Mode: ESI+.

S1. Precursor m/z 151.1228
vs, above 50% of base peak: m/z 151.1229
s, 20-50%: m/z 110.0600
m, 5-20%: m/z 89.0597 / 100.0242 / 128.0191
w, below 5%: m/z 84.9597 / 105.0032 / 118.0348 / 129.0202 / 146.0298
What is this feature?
Tentative composition C9H15N2+. RT 0.7 min.

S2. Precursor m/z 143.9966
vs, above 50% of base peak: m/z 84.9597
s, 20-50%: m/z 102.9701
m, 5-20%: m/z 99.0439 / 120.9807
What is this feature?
Reads as inorganic or metal-containing ion. This scan alone may not settle the call. (p = 0.78). RT 0.7 min.

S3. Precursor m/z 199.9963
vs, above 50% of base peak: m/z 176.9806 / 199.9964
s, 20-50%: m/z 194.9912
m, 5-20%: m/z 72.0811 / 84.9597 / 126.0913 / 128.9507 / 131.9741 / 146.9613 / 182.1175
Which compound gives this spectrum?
Reads as inorganic or metal-containing ion. (p = 0.80). RT 0.7 min.

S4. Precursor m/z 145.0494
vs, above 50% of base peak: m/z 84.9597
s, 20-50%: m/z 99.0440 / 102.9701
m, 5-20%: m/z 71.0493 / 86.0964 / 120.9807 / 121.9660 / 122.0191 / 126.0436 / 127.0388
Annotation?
Tentative composition C6H9O4+. Much of the strong signal is not assigned to this ion. RT 0.7 min.

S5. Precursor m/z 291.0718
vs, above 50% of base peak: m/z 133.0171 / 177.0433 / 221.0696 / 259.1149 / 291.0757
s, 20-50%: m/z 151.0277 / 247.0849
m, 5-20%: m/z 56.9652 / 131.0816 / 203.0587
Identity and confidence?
Probably not a sample metabolite as such: calcium adduct ion, CaC8H20O7Na+. (p = 0.53). RT 0.8 min.

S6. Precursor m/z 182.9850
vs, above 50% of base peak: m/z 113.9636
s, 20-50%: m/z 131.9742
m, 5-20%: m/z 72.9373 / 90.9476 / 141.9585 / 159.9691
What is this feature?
Reads as inorganic or metal-containing ion. (p = 0.80). RT 0.8 min.

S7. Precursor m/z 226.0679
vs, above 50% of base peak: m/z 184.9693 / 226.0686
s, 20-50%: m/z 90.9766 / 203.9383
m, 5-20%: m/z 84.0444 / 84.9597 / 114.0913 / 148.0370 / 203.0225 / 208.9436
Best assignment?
Composition C8H13NNaO5+; not identified further. Another ion of the same compound would help confirm this. Much of the strong signal is not assigned to this ion. RT 0.8 min.

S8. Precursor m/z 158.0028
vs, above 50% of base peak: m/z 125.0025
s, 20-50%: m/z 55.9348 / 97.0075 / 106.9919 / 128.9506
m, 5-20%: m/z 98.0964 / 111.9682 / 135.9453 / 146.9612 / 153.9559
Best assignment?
Not annotated. RT 0.8 min.

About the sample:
Species: Homo sapiens
Instrument: Q Exactive
Study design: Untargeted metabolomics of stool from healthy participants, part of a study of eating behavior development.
This injection: material: stool; clinical group: healthy; method: C18 RP-UHPLC, Q Exactive, positive mode; extract: ethanol-water (9:1)
Title: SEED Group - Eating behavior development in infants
Tags: Metabolomics
